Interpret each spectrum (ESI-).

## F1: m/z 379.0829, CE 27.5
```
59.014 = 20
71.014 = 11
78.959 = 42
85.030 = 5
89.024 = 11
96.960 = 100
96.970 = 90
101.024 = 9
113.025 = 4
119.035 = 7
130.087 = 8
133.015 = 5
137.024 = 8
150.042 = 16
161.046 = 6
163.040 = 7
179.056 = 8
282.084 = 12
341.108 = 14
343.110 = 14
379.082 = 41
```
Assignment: Small ions: 161.046 C6H9O5-, 130.087 C6H12NO2-, 119.035 C4H7O4-, 101.024 C4H5O3-, 89.024 C3H5O3-, 85.030 C4H5O2-, 71.014 C3H3O2-, 59.014 C2H3O2-. No confident formula. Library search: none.

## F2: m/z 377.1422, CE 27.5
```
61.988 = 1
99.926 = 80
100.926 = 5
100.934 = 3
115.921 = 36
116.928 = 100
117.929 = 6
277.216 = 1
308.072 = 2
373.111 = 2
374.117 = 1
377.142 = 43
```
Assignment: Likely iron adduct ion: FeC16H32NO3Cl-.

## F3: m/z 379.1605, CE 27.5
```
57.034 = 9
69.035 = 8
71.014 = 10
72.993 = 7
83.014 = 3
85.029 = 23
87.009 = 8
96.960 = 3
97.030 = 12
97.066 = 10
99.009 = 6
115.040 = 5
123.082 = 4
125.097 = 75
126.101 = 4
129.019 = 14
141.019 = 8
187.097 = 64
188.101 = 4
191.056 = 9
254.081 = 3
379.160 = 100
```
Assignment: Ion formula probably C16H27O10-.
Assigned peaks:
57.034 = C3H5O-
69.035 = C4H5O-
71.014 = C3H3O2-
72.993 = C2HO3-
85.029 = C4H5O2-
87.009 = C3H3O3-
97.030 = C5H5O2-
97.066 = C6H9O-
99.009 = C4H3O3-
115.040 = C5H7O3-
123.082 = C8H11O-
125.097 = C8H13O-
129.019 = C5H5O4-
141.019 = C6H5O4-
187.097 = C9H15O4- loss of C7H12O6
191.056 = C7H11O6- loss of C9H16O4
379.160 = precursor

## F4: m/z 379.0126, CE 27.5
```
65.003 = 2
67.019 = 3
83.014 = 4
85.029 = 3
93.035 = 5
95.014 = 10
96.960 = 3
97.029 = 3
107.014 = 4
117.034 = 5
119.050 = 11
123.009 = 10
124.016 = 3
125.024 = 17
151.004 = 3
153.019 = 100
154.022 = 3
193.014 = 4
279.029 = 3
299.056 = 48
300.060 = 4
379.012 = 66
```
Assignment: Ion formula probably C16H11O9S-.
Assigned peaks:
93.035 = C6H5O-
95.014 = C5H3O2-
117.034 = C8H5O-
119.050 = C8H7O-
125.024 = C6H5O3-
153.019 = C7H5O4-
193.014 = C9H5O5- loss of C7H6O4S
299.056 = C16H11O6- loss of SO3
379.012 = precursor

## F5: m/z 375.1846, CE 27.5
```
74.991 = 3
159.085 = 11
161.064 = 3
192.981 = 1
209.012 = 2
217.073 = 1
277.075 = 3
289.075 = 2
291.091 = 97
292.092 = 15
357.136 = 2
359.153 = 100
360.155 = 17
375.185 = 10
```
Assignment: Formula candidates: C20H28N2O3P- 0.44. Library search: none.

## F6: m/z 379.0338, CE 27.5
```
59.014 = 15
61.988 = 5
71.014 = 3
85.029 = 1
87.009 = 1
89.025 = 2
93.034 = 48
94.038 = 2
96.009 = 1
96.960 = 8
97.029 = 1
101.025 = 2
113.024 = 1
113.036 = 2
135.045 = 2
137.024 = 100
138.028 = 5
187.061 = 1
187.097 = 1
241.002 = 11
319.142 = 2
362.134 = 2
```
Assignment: Ion C13H15O11S-, likely [M-H]- of C13H16O11S; structure open.
Ranked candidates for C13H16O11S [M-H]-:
4-hydroxybenzoic acid 4-(6-O-sulfo)glucopyranoside, O=C(O)c1ccc(OC2OC(COS(=O)(=O)O)C(O)C(O)C2O)cc1, p=14%
none of these, p=86%
Assigned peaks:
59.014 = C2H3O2-
93.034 = C6H5O-
96.960 = HO4S-
137.024 = C7H5O3-
241.002 = C6H9O8S- loss of C7H6O3

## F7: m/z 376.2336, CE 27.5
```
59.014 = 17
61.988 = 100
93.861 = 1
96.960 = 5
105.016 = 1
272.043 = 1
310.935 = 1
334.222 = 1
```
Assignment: Ion formula probably C18H34NO7-.
Assigned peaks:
59.014 = C2H3O2-

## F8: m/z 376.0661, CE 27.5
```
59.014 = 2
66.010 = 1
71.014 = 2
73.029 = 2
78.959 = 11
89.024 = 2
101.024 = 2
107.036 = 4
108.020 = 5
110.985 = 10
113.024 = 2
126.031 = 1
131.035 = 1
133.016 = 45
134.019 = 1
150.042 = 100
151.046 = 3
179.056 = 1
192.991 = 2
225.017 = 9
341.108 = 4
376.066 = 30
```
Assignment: Tentatively COP(=O)(O)OC1C(CO)OC(n2cnc3c(=O)[nH]c(N)nc32)C1O or a related isomer (C11H16N5O8P, [M-H]-). Class: Purine nucleotides.
Ranked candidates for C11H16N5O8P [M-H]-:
COP(=O)(O)OC1C(CO)OC(n2cnc3c(=O)[nH]c(N)nc32)C1O, p=21%
COP(=O)(O)OCC1OC(n2cnc3c(=O)[nH]c(N)nc32)C(O)C1O, p=9%
none of these, p=70%
Assigned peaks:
78.959 = O3P-
107.036 = C4H3N4-
108.020 = C4H2N3O-
110.985 = CH4O4P-
376.066 = precursor

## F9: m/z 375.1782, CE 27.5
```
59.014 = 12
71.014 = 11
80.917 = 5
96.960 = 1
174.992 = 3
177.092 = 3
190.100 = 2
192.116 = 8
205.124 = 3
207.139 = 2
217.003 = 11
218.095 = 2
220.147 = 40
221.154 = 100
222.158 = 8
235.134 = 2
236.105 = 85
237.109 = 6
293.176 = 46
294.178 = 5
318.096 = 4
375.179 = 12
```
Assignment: Small ions: 71.014 C3H3O2-, 59.014 C2H3O2-. No confident formula. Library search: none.

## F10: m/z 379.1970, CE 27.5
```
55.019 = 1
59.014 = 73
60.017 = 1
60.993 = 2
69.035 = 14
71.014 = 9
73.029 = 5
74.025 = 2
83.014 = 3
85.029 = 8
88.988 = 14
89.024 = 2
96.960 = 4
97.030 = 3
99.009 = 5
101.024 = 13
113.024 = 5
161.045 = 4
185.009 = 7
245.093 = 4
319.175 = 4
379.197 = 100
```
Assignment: Ion C17H31O9-, likely [M-H]- of C17H32O9; structure open.
Ranked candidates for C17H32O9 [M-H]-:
CC(CCCCCCC(O)CC(=O)O)OC1OC(CO)C(O)C(O)C1O (in silico), p=6%
O=C(O)CC(O)CCCCCCCCOC1OC(CO)C(O)C(O)C1O (in silico), p=4%
none of these, p=90%
Assigned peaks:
59.014 = C2H3O2-
69.035 = C4H5O-
71.014 = C3H3O2-
73.029 = C3H5O2-
85.029 = C4H5O2-
88.988 = C2HO4-
99.009 = C4H3O3-
101.024 = C4H5O3-
113.024 = C5H5O3-
161.045 = C6H9O5-
185.009 = C7H5O6- loss of C10H26O3
379.197 = precursor

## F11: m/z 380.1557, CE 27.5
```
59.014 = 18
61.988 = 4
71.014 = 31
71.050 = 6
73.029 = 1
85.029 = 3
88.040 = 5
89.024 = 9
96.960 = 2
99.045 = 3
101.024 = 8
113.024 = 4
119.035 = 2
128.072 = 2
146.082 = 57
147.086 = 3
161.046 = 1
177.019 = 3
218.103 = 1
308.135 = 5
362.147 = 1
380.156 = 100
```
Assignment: [M-H]- of C15H27NO10; probably CC(C)(COC1OC(CO)C(O)C(O)C1O)C(O)C(=O)NCCC(=O)O or a near isomer. Class: Fatty Acyls.
Ranked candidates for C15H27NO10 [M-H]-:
CC(C)(COC1OC(CO)C(O)C(O)C1O)C(O)C(=O)NCCC(=O)O, p=70%
none of these, p=30%
Assigned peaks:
59.014 = C2H3O2-
71.014 = C3H3O2-
71.050 = C4H7O-
85.029 = C4H5O2-
88.040 = C3H6NO2-
89.024 = C3H5O3-
99.045 = C5H7O2-
101.024 = C4H5O3-
113.024 = C5H5O3-
128.072 = C6H10NO2-
146.082 = C6H12NO3-
177.019 = C9H5O4-
308.135 = C12H22NO8- loss of C3H4O2
380.156 = precursor

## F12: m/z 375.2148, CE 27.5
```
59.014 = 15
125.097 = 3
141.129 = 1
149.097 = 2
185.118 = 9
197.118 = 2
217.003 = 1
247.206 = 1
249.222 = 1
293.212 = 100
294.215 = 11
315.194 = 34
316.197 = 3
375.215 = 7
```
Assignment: Neutral losses: C2H4O2 to 315.194. Small ions: 59.014 C2H3O2-. No confident formula. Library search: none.

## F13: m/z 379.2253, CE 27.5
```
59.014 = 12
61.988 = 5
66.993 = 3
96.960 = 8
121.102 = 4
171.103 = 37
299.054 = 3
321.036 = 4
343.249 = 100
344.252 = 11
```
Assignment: Likely the lipid FA 19:1;O3 (C19H36O5, [M+Cl]-).
Assigned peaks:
59.014 = C2H3O2-
121.102 = C9H13-
171.103 = C9H15O3-
343.249 = C19H35O5- loss of HCl

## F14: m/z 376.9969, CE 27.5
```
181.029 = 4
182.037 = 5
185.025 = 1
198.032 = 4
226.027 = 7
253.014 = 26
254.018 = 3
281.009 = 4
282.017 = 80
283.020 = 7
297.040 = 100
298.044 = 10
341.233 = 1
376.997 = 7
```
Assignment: Ion C16H9O9S-, likely [M-H]- of C16H10O9S; structure open.

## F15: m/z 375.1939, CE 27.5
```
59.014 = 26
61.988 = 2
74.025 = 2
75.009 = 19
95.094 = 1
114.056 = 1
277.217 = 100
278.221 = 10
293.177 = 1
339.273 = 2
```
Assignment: Neutral losses: H3PO4 to 277.217. Small ions: 75.009 C2H3O3-, 59.014 C2H3O2-. No confident formula. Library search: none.

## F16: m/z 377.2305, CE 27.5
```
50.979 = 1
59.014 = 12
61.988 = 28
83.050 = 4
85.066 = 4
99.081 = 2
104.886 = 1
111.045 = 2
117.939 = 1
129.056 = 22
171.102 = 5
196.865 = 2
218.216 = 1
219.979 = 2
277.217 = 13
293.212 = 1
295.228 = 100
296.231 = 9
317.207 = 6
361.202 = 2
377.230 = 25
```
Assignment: Small ions: 129.056 C6H9O3-, 59.014 C2H3O2-. No confident formula. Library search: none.

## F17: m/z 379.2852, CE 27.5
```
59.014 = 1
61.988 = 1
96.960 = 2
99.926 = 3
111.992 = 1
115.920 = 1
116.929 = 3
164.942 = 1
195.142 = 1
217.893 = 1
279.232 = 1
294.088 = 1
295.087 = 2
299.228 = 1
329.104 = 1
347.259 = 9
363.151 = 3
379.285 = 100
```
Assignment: Ion formula probably C23H39O4-.

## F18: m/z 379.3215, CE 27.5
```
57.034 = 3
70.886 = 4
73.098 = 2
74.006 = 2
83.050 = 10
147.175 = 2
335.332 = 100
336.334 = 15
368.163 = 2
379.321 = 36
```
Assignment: Ion C24H43O3-, likely [M-H]- of C24H44O3; structure open.
Assigned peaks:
83.050 = C5H7O-
335.332 = C23H43O- loss of CO2
379.321 = precursor

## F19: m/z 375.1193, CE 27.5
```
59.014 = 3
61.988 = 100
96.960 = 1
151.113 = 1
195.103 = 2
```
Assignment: Formula candidates: C18H19N2O7- 0.35. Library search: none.

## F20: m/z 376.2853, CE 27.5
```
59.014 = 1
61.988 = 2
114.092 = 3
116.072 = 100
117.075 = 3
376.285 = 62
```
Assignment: Likely the lipid FA 18:3 amide of valine (C23H39NO3, [M-H]-).
Assigned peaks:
116.072 = C5H10NO2-
376.285 = precursor

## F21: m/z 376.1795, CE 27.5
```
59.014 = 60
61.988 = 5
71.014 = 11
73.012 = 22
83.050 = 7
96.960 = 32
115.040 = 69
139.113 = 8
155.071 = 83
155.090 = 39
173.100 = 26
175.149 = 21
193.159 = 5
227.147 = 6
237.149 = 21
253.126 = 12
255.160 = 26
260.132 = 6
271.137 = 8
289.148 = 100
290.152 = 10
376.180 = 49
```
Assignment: Neutral losses: C8H13NO5 to 173.100. Small ions: 155.071 C8H11O3-, 139.113 C9H15O-, 115.040 C5H7O3-, 83.050 C5H7O-, 71.014 C3H3O2-, 59.014 C2H3O2-. Formula candidates: C17H30NO6S- 0.45. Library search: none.

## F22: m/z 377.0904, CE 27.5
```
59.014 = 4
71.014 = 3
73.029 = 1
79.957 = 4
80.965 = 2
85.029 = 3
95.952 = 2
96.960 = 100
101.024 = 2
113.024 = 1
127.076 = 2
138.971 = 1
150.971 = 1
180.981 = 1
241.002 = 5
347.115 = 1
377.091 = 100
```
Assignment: Ion C15H21O9S-, likely [M-H]- of C15H22O9S; structure open.
Assigned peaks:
59.014 = C2H3O2-
96.960 = HO4S-
241.002 = C6H9O8S- loss of C9H12O
377.091 = precursor

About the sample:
Source given for the study: Bassia scoparia
MS platform: Q Exactive
Data set: Reference metabolome of Bassia scoparia, several tissues, redundant spectra removed
